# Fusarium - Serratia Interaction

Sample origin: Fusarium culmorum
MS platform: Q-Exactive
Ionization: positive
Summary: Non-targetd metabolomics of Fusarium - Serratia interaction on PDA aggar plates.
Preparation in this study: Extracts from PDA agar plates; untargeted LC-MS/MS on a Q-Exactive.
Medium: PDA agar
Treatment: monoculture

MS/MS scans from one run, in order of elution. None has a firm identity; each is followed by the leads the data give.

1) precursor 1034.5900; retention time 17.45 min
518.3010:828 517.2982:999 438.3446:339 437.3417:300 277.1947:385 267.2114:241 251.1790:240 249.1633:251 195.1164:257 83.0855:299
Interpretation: Small ions: 83.0855 C6H11+. Formula: undetermined. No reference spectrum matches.

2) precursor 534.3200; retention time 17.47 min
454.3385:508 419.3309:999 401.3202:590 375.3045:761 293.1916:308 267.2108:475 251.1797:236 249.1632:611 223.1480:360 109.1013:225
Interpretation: Small ions: 109.1013 C8H13+. Tentative formulas, best first: C29H48N3O2S2+ (score 0.10, explains 90%). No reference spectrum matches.

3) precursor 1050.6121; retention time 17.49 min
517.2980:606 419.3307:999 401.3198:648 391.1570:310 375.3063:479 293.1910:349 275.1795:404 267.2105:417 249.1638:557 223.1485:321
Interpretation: Formula: undetermined. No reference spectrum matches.

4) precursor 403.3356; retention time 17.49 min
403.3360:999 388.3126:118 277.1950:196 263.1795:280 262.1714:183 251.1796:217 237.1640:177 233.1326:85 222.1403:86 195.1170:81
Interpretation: Tentative formulas, best first: C30H43+ (score 0.86, explains 100%). Under C30H43+: fragments: 277.1950 C21H25+, 263.1795 C20H23+, 251.1796 C19H23+. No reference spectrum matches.

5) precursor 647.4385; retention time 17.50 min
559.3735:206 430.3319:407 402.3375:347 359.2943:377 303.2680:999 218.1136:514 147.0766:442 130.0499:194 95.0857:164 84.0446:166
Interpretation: Tentative formulas, best first: C35H59N4O7+ (score 0.76, explains 100%). Top candidate: [M+H]+ of C35H58N4O7. Under C35H59N4O7+: peaks explained: 430.3319 C27H44NO3+, 303.2680 C21H35O+, 218.1136 C8H16N3O4+, 147.0766 C5H11N2O3+. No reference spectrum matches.

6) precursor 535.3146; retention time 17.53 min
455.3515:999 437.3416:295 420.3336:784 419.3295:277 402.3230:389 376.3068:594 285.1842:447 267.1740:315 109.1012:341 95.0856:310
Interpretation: Small ions: 109.1012 C8H13+, 95.0856 C7H11+. Formula: undetermined. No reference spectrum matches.

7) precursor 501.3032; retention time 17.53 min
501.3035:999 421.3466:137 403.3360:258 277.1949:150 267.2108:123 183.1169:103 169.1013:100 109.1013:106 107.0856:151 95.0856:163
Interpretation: Neutral losses: SO3 to 421.3466. Small ions: 169.1013 C13H13+, 109.1013 C8H13+, 107.0856 C8H11+, 95.0856 C7H11+. Tentative formulas, best first: C30H45O4S+ (score 0.20, explains 100%). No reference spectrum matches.

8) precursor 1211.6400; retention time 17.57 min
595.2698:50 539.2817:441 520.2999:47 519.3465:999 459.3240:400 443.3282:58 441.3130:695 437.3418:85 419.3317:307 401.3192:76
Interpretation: C64H100NaO16S2+; most likely C32H50O8S as [2M+Na]+. No structure assigned. This ion alone may not settle the call.

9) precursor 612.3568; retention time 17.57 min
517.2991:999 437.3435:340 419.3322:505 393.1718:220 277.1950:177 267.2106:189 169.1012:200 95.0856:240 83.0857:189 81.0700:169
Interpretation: Assigned ions: 517.2991 C30H45O5S+, 419.3322 C30H43O+, 95.0856 C7H11+. C32H54NO8S+; most likely C32H50O8S as [M+NH4]+. No structure assigned. Likely class: Steroids and steroid derivatives.
Possible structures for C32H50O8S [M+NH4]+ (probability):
  Integracide A, C=C(CCC(C)C1CC=C2C3=C(C(O)C(OC(C)=O)C21C)C1(C)CC(O)C(OS(=O)(=O)O)C(C)(C)C1CC3)C(C)C 0.45
  CC(=O)OC=C(CCC(C)C1CC=C2C3=C(C(O)CC21C)C1(C)CC(O)C(OS(=O)(=O)O)C(C)(C)C1CC3)C(C)C 0.06
  none of these 0.49

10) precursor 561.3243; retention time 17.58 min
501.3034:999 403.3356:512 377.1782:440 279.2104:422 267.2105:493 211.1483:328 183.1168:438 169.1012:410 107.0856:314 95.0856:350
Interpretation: Neutral losses: C2H4O2 to 501.3034. Fragments: 501.3034 C30H45O4S+, 403.3356 C30H43+. Ion formula probably C32H49O6S+.
Possible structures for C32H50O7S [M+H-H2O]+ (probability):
  C=C(CCC(C)C1CC=C2C3=C(C(O)C(OC(C)=O)C21C)C1(C)CCC(OS(=O)(=O)O)C(C)(C)C1CC3)C(C)C 0.11
  none of these 0.89

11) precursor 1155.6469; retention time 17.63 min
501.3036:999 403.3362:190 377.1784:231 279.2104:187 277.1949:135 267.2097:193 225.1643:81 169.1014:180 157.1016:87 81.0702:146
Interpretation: Small ions: 169.1014 C13H13+, 157.1016 C12H13+, 81.0702 C6H9+. Formula: undetermined. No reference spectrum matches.

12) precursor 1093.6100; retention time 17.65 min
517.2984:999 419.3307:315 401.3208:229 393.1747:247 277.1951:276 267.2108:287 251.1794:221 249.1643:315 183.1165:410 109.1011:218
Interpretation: Small ions: 109.1011 C8H13+. Formula: undetermined. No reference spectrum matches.

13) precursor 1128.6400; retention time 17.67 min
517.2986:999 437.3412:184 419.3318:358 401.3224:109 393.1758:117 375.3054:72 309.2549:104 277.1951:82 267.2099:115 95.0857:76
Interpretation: Small ions: 95.0857 C7H11+. Formula: undetermined. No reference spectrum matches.

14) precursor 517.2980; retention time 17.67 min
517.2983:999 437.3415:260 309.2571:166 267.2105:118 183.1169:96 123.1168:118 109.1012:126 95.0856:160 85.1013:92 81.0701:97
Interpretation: Neutral losses: SO3 to 437.3415. Tentative formulas, best first: C30H45O5S+ (score 0.74, explains 100%). Under C30H45O5S+: peaks explained: 437.3415 C30H45O2+, 309.2571 C23H33+, 109.1012 C8H13+, 95.0856 C7H11+. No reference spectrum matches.

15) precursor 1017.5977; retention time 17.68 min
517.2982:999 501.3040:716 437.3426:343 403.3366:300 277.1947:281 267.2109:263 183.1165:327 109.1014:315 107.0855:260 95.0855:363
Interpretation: Small ions: 109.1014 C8H13+, 107.0855 C8H11+, 95.0855 C7H11+. Formula: undetermined. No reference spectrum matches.

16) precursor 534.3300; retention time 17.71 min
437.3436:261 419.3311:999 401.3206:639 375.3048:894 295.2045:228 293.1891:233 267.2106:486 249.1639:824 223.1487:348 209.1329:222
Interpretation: Formula: undetermined. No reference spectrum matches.

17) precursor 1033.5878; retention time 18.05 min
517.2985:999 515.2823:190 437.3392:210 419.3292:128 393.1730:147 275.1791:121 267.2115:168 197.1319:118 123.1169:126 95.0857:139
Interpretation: The ion at 517.2985 would be the monomer if this is a proton-bound dimer. Small ions: 123.1169 C9H15+, 95.0857 C7H11+. Formula: undetermined. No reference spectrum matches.

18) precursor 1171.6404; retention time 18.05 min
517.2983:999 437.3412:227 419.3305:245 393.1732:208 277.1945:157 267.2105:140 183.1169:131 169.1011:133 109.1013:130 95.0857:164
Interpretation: Small ions: 169.1011 C13H13+, 109.1013 C8H13+, 95.0857 C7H11+. Formula: undetermined. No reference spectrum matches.

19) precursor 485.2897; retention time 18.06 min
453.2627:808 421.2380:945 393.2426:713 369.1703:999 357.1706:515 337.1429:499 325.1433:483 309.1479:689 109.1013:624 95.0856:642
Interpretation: Neutral losses: CH4O to 453.2627. Ion formula probably C29H41O6+.

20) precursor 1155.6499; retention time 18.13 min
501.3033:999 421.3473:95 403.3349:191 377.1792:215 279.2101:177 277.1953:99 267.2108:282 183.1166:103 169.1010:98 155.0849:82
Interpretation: Small ions: 169.1010 C13H13+. Formula: undetermined. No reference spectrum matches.

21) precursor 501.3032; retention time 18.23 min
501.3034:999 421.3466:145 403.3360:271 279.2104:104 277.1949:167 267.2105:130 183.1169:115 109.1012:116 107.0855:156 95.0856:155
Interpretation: Neutral losses: SO3 to 421.3466. Small ions: 109.1012 C8H13+, 107.0855 C8H11+, 95.0856 C7H11+. Tentative formulas, best first: C30H45O4S+ (score 0.20, explains 100%). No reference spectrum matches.

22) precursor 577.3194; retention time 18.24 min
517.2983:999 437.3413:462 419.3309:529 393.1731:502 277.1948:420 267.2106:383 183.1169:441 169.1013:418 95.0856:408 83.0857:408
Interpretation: Neutral losses: C2H4O2 to 517.2983. Small ions: 169.1013 C13H13+, 95.0856 C7H11+, 83.0857 C6H11+. Tentative formulas, best first: C32H49O7S+ (score 0.10, explains 100%). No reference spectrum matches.

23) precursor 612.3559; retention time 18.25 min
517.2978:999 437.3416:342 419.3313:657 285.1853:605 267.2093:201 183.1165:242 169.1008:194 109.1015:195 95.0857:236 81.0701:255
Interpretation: Main product ions: 517.2978 C30H45O5S+, 419.3313 C30H43O+, 285.1853 C19H25O2+. C32H54NO8S+; most likely C32H50O8S as [M+NH4]+. No structure assigned. Likely class: Steroids and steroid derivatives.
Possible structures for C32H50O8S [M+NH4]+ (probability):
  Integracide A, C=C(CCC(C)C1CC=C2C3=C(C(O)C(OC(C)=O)C21C)C1(C)CC(O)C(OS(=O)(=O)O)C(C)(C)C1CC3)C(C)C 0.45
  CC(=O)OC=C(CCC(C)C1CC=C2C3=C(C(O)CC21C)C1(C)CC(O)C(OS(=O)(=O)O)C(C)(C)C1CC3)C(C)C 0.06
  none of these 0.49

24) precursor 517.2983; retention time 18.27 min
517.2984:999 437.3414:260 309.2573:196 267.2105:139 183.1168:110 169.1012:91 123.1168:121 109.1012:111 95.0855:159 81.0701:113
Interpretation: Neutral losses: SO3 to 437.3414. Tentative formulas, best first: C30H45O5S+ (score 0.84, explains 100%). Under C30H45O5S+: main product ions: 437.3414 C30H45O2+, 309.2573 C23H33+, 267.2105 C20H27+, 123.1168 C9H15+, 95.0855 C7H11+, 81.0701 C6H9+. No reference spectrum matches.

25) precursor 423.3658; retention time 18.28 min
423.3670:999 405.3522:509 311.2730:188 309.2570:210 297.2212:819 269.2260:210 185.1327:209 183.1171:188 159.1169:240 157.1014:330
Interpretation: Small ions: 159.1169 C12H15+, 157.1014 C12H13+. Formula: undetermined. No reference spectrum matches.

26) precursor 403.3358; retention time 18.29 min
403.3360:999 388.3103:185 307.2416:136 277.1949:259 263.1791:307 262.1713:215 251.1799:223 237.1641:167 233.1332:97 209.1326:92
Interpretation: Tentative formulas, best first: C30H43+ (score 0.84, explains 94%). Under C30H43+: fragments: 277.1949 C21H25+, 263.1791 C20H23+. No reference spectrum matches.

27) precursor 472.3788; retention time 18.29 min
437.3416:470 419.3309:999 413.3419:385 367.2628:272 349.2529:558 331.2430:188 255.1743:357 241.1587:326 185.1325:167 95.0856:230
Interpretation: Neutral losses: H2O + NH3 to 437.3416. Fragments: 437.3416 C30H45O2+, 419.3309 C30H43O+, 413.3419 C28H45O2+, 255.1743 C18H23O+. C30H50NO3+; most likely C30H46O3 as [M+NH4]+. No structure assigned.

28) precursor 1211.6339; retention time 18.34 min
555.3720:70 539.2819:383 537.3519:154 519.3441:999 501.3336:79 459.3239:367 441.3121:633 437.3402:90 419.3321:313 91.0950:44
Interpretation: Ion formula probably C64H100NaO16S2+. This ion alone may not settle the call.

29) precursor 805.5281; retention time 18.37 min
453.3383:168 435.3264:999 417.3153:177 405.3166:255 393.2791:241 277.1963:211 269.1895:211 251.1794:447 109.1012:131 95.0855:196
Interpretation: Small ions: 109.1012 C8H13+, 95.0855 C7H11+. Formula: undetermined. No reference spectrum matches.

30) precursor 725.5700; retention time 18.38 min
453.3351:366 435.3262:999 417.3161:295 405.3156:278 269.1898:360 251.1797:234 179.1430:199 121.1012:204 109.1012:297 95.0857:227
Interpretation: Small ions: 121.1012 C9H13+, 109.1012 C8H13+, 95.0857 C7H11+. Tentative formulas, best first: C46H77O6+ (score 0.20, explains 94%). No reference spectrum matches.

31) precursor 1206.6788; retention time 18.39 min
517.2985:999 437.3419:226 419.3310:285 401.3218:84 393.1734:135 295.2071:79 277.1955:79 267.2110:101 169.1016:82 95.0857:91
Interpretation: Small ions: 169.1016 C13H13+, 95.0857 C7H11+. Formula: undetermined. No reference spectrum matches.

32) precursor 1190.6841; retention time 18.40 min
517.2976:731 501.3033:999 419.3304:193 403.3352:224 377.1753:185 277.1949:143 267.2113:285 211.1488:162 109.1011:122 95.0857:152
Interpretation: Small ions: 109.1011 C8H13+, 95.0857 C7H11+. Formula: undetermined. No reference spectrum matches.

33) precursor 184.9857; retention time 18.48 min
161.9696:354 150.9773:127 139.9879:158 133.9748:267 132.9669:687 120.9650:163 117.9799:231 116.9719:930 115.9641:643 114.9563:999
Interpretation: Reads as inorganic or metal-containing ion.

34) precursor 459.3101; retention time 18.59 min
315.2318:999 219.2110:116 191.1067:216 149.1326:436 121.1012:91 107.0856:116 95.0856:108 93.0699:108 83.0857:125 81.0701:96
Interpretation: Assigned ions: 315.2318 C21H31O2+, 149.1326 C11H17+. Tentatively Chaxine B, CC(C)C(C)C=CC(C)C1CCC2C(=CC(=O)OC3(C)CCC(O)CC3=O)C(=O)CCC21C or a related isomer (C28H42O5, [M+H]+). Likely class: Prenol lipids.
Possible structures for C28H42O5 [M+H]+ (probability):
  Chaxine B, CC(C)C(C)C=CC(C)C1CCC2C(=CC(=O)OC3(C)CCC(O)CC3=O)C(=O)CCC21C 0.41
  CC(C)C(C)C=CC(C)C1CCC2C(=CC(=O)OC3CCC(C)(O)C(=O)C3)C(=O)CCC21C 0.16
  none of these 0.43
